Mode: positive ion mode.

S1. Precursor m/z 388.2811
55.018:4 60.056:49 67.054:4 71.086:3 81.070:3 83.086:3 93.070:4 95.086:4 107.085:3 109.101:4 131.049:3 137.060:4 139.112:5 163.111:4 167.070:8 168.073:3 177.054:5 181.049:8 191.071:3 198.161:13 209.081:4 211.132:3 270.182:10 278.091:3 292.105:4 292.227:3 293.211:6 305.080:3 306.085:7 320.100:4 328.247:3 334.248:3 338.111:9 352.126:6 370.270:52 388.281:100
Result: Precursor loses H2O to 370.270. Candidate ion formulas, none certain: C19H38N3O5+, score 0.85. Top candidate: [M+H]+ of C19H37N3O5. Assuming C19H38N3O5+: assigned ions: 370.270 C19H36N3O4+, 334.248 C19H32N3O2+, 293.211 C18H29O3+, 292.227 C18H30NO2+, 270.182 C13H24N3O3+, 211.132 C12H19O3+, 209.081 C11H13O4+, 198.161 C10H20N3O+, 191.071 C11H11O3+, 181.049 C9H9O4+, 177.054 C10H9O3+, 167.070 C9H11O3+, 163.111 C11H15O+, 139.112 C9H15O+, 137.060 C8H9O2+, 131.049 C9H7O+, 109.101 C8H13+, 107.085 C8H11+, 95.086 C7H11+, 93.070 C7H9+, 83.086 C6H11+, 81.070 C6H9+, 71.086 C5H11+, 67.054 C5H7+, 55.018 C3H3O+. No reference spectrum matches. Retention 3.9 min.

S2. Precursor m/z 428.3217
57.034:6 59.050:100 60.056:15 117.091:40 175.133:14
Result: Low-mass fragments fit 117.091 C6H13O2+, 59.050 C3H7O+, 57.034 C3H5O+. Formula: undetermined. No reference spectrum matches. Retention 3.9 min.

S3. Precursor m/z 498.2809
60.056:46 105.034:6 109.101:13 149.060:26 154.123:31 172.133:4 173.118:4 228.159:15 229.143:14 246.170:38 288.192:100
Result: Tentative composition C24H40N3O8+. Estimated probability 0.51. Retention 3.9 min.
Peak assignments: 105.034 C7H5O+; 109.101 C8H13+; 149.060 C9H9O2+; 154.123 C9H16NO+; 172.133 C9H18NO2+; 173.118 C9H17O3+; 228.159 C12H22NO3+; 229.143 C12H21O4+; 246.170 C12H24NO4+; 288.192 C13H26N3O4+

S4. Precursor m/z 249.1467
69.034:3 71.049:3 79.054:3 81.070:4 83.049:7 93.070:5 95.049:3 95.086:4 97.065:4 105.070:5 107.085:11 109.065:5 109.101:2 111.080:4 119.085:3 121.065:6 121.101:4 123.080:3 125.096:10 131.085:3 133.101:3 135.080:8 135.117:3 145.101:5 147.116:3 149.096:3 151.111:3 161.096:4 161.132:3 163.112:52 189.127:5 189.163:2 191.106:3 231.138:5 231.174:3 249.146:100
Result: Low-mass fragments fit 163.112 C11H15O+, 161.132 C12H17+, 151.111 C10H15O+, 147.116 C11H15+, 145.101 C11H13+, 135.080 C9H11O+, 133.101 C10H13+, 131.085 C10H11+, 125.096 C8H13O+, 123.080 C8H11O+, 121.101 C9H13+, 121.065 C8H9O+, 111.080 C7H11O+, 109.065 C7H9O+, 107.085 C8H11+, 105.070 C8H9+, 97.065 C6H9O+, 95.086 C7H11+, 95.049 C6H7O+, 93.070 C7H9+, 83.049 C5H7O+, 81.070 C6H9+, 79.054 C6H7+, 71.049 C4H7O+. Formula: undetermined. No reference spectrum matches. Retention 4.1 min.

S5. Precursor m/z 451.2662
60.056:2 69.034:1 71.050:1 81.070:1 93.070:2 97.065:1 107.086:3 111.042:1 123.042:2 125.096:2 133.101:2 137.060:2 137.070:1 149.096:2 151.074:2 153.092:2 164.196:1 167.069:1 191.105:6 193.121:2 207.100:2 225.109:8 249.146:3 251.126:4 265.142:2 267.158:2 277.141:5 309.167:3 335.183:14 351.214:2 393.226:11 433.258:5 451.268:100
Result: Tentative composition C23H40NaO7+. Estimated probability 0.80. Retention 4.1 min.
Ranked candidates for C23H40O7 [M+Na]+: 0.09 ethyl homononactyl nonactate, CCOC(=O)C(C)C1CCC(CC(CC)OC(=O)C(C)C2CCC(CC(C)O)O2)O1; 0.04 CCCC(O)C(C)C1CCC(C(C)C(=O)OC(C)CC2CCC(C(C)C(=O)O)O2)O1 (in silico); 0.03 CCCC(OC(=O)C(C)C1CCC(CC(C)O)O1)C(C)C1CCC(C(C)C(=O)O)O1 (in silico); 0.84 none of these
Peak assignments: 69.034 C4H5O+; 71.050 C4H7O+; 81.070 C6H9+; 93.070 C7H9+; 97.065 C6H9O+; 107.086 C8H11+; 111.042 C4H8NaO2+; 123.042 C5H8NaO2+; 125.096 C8H13O+; 133.101 C10H13+; 137.060 C8H9O2+; 149.096 C10H13O+; 153.092 C9H13O2+; 167.069 C7H12NaO3+; 191.105 C10H16NaO2+; 193.121 C12H17O2+; 225.109 C10H18NaO4+; 249.146 C13H22NaO3+; 277.141 C14H22NaO4+; 309.167 C15H26NaO5+; 335.183 C17H28NaO5+; 351.214 C18H32NaO5+; 393.226 C20H34NaO6+ loss of C3H6O; 451.268 C23H40NaO7+ (precursor)

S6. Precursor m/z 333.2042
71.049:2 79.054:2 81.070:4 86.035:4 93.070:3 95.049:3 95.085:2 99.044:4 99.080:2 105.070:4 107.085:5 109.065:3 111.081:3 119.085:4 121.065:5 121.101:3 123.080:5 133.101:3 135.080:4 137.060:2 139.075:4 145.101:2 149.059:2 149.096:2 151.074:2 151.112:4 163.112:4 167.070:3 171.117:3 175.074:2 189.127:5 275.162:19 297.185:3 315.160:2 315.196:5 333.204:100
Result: Tentative composition C18H30NaO4+. A better scan would help confirm this. Estimated probability 0.75. Retention 4.1 min.
Peak assignments: 71.049 C4H7O+; 79.054 C6H7+; 81.070 C6H9+; 93.070 C7H9+; 95.049 C6H7O+; 95.085 C7H11+; 99.044 C5H7O2+; 99.080 C6H11O+; 105.070 C8H9+; 107.085 C8H11+; 109.065 C7H9O+; 111.081 C7H11O+; 119.085 C9H11+; 121.065 C8H9O+; 121.101 C9H13+; 123.080 C8H11O+; 133.101 C10H13+; 135.080 C9H11O+; 137.060 C8H9O2+; 139.075 C8H11O2+; 145.101 C11H13+; 149.059 C9H9O2+; 149.096 C10H13O+; 151.112 C10H15O+; 163.112 C11H15O+; 167.070 C9H11O3+; 171.117 C13H15+; 175.074 C9H12NaO2+; 189.127 C13H17O+; 275.162 C15H24NaO3+ loss of C3H6O; 333.204 C18H30NaO4+ (precursor)

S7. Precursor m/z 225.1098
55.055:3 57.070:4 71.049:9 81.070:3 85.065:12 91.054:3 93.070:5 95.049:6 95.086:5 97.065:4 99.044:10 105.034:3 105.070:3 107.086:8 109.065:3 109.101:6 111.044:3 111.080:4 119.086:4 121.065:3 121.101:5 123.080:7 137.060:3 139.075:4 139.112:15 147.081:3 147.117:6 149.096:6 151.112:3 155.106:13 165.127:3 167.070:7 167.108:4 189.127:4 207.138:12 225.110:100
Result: C10H18NaO4+; most likely C10H18O4 as [M+Na]+. No structure assigned. A better scan would help confirm this. Estimated probability 0.75. Retention 4.1 min.
Peak assignments: 55.055 C4H7+; 57.070 C4H9+; 71.049 C4H7O+; 81.070 C6H9+; 85.065 C5H9O+; 91.054 C7H7+; 93.070 C7H9+; 95.049 C6H7O+; 95.086 C7H11+; 97.065 C6H9O+; 99.044 C5H7O2+; 105.034 C7H5O+; 105.070 C8H9+; 107.086 C8H11+; 109.065 C7H9O+; 109.101 C8H13+; 111.044 C6H7O2+; 111.080 C7H11O+; 119.086 C9H11+; 121.065 C8H9O+; 121.101 C9H13+; 123.080 C8H11O+; 137.060 C8H9O2+ loss of C2H9NaO2; 139.075 C8H11O2+ loss of C2H7NaO2; 139.112 C9H15O+ loss of CH3NaO3; 147.081 C10H11O+ loss of H7NaO3; 149.096 C10H13O+ loss of H5NaO3; 151.112 C10H15O+ loss of H3NaO3; 155.106 C9H15O2+ loss of CH3NaO2; 225.110 C10H18NaO4+ (precursor)

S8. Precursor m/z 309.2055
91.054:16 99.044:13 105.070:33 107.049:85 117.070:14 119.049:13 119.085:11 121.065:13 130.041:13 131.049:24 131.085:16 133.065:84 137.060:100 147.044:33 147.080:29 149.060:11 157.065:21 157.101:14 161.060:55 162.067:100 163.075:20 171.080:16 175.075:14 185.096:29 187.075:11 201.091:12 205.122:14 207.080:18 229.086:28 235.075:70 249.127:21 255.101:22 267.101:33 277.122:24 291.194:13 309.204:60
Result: Precursor loses H2O to 291.194. Candidate ion formulas, none certain: C18H29O4+, score 0.74. Assuming C18H29O4+: main product ions: 205.122 C13H17O2+, 163.075 C10H11O2+, 161.060 C10H9O2+, 157.101 C12H13+, 157.065 C11H9O+, 149.060 C9H9O2+, 147.080 C10H11O+, 147.044 C9H7O2+, 137.060 C8H9O2+, 133.065 C9H9O+, 131.085 C10H11+, 131.049 C9H7O+, 121.065 C8H9O+, 119.085 C9H11+, 119.049 C8H7O+, 117.070 C9H9+, 107.049 C7H7O+, 105.070 C8H9+, 99.044 C5H7O2+, 91.054 C7H7+. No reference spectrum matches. Retention 4.2 min.

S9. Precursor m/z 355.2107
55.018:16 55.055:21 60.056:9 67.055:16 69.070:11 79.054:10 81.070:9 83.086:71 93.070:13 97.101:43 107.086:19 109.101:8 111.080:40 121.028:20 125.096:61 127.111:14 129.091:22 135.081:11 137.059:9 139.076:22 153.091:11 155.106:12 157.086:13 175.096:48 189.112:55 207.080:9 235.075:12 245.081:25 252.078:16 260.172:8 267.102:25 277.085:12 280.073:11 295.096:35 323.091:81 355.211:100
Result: Tentative composition C19H31O6+. Estimated probability 0.88. Retention 4.2 min.
Peak assignments: 55.018 C3H3O+; 55.055 C4H7+; 67.055 C5H7+; 69.070 C5H9+; 79.054 C6H7+; 81.070 C6H9+; 83.086 C6H11+; 93.070 C7H9+; 97.101 C7H13+; 107.086 C8H11+; 109.101 C8H13+; 111.080 C7H11O+; 121.028 C7H5O2+; 125.096 C8H13O+; 127.111 C8H15O+; 129.091 C7H13O2+; 135.081 C9H11O+; 137.059 C8H9O2+; 139.076 C8H11O2+; 153.091 C9H13O2+; 155.106 C9H15O2+; 157.086 C8H13O3+; 175.096 C8H15O4+; 189.112 C9H17O4+; 355.211 C19H31O6+ (precursor)

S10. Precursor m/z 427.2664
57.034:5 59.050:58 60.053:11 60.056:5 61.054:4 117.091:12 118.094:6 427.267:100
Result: Low-mass fragments fit 117.091 C6H13O2+, 59.050 C3H7O+, 57.034 C3H5O+. Candidate ion formulas, none certain: C21H40NaO7+, score 0.11. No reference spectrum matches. Retention 4.2 min.

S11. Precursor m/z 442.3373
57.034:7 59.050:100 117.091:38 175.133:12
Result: Likely PPG (7), CC(O)COC(C)COC(C)COC(C)COC(C)COC(C)COC(C)CO (C21H44O8, [M+NH4]+). Likely class: Organooxygen compounds. Estimated probability 0.86. Retention 4.2 min.
Ranked candidates for C21H44O8 [M+NH4]+: 0.86 PPG (7), CC(O)COC(C)COC(C)COC(C)COC(C)COC(C)COC(C)CO; 0.03 CC(O)COCC(C)OCC(C)OCC(C)OCC(C)OCC(C)OCC(C)O; 0.11 none of these
Peak assignments: 57.034 C3H5O+; 59.050 C3H7O+; 117.091 C6H13O2+; 175.133 C9H19O3+

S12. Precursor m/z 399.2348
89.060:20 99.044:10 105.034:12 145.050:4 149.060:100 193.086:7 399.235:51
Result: C19H36NaO7+; most likely C19H36O7 as [M+Na]+. No structure assigned. A better scan would help confirm this. Estimated probability 0.73. Retention 4.2 min.
Peak assignments: 89.060 C4H9O2+; 99.044 C5H7O2+; 105.034 C7H5O+; 145.050 C6H9O4+; 149.060 C9H9O2+; 193.086 C11H13O3+; 399.235 C19H36NaO7+ (precursor)

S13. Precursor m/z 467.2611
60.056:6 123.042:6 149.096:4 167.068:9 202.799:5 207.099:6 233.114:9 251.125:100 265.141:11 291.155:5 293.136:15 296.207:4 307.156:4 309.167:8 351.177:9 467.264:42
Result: Tentative composition C23H40NaO8+. Estimated probability 0.70. Retention 4.2 min.
Peak assignments: 123.042 C5H8NaO2+; 149.096 C10H13O+; 167.068 C7H12NaO3+; 207.099 C10H16NaO3+; 233.114 C12H18NaO3+; 251.125 C12H20NaO4+; 265.141 C13H22NaO4+; 293.136 C14H22NaO5+; 309.167 C15H26NaO5+; 351.177 C17H28NaO6+; 467.264 C23H40NaO8+ (precursor)

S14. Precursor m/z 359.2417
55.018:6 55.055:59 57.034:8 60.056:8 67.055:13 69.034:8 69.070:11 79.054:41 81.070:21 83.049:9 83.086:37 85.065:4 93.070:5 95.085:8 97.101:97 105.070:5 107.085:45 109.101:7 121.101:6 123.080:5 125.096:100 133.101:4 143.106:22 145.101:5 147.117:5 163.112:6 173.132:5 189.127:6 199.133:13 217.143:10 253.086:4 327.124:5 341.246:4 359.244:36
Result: Tentative composition C19H35O6+. Another ion of the same compound would help confirm this. Estimated probability 0.85. Retention 4.2 min.
Peak assignments: 55.018 C3H3O+; 55.055 C4H7+; 57.034 C3H5O+; 67.055 C5H7+; 69.034 C4H5O+; 69.070 C5H9+; 79.054 C6H7+; 81.070 C6H9+; 83.049 C5H7O+; 83.086 C6H11+; 85.065 C5H9O+; 93.070 C7H9+; 95.085 C7H11+; 97.101 C7H13+; 105.070 C8H9+; 107.085 C8H11+; 109.101 C8H13+; 121.101 C9H13+; 123.080 C8H11O+; 125.096 C8H13O+; 133.101 C10H13+; 143.106 C8H15O2+; 145.101 C11H13+; 147.117 C11H15+; 163.112 C11H15O+; 173.132 C13H17+; 189.127 C13H17O+; 199.133 C11H19O3+; 217.143 C11H21O4+; 359.244 C19H35O6+ (precursor)

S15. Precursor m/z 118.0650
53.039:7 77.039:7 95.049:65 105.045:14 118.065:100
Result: Tentative composition C8H8N+. Retention 4.3 min.

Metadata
Source given for the study: environmental samples
Mass spectrometer: Q Exactive
Study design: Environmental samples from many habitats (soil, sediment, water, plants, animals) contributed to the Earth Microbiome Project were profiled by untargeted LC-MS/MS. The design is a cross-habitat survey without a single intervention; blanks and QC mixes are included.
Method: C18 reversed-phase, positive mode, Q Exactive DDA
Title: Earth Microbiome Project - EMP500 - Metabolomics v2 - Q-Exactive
